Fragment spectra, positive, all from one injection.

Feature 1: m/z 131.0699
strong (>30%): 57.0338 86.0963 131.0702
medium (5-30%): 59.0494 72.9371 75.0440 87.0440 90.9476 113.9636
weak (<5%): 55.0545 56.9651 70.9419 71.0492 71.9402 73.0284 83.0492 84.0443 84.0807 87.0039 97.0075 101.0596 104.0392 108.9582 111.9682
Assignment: Small ions: 101.0596 C5H9O2+, 87.0440 C4H7O2+, 84.0443 C4H6NO+, 83.0492 C5H7O+, 75.0440 C3H7O2+, 59.0494 C3H7O+, 57.0338 C3H5O+. Elutes at 1.6 min.

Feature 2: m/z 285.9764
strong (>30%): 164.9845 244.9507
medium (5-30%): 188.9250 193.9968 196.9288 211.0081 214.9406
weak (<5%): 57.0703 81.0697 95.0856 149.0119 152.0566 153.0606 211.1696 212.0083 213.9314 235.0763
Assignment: Likely inorganic or metal-containing ion. Elutes at 1.7 min.

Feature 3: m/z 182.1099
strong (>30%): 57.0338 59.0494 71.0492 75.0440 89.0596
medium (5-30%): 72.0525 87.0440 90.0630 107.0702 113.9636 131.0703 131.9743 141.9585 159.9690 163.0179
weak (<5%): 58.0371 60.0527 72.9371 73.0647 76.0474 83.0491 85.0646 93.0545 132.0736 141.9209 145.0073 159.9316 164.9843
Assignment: Likely formula C7H16O5 ([M+H]+, ion C7H17O5+). Likely class: Glycerolipids. The selected precursor is its M+1 isotope peak. Elutes at 1.8 min.

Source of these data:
Source: Mandrillus sphinx
Mass spectrometer: Q Exactive
Study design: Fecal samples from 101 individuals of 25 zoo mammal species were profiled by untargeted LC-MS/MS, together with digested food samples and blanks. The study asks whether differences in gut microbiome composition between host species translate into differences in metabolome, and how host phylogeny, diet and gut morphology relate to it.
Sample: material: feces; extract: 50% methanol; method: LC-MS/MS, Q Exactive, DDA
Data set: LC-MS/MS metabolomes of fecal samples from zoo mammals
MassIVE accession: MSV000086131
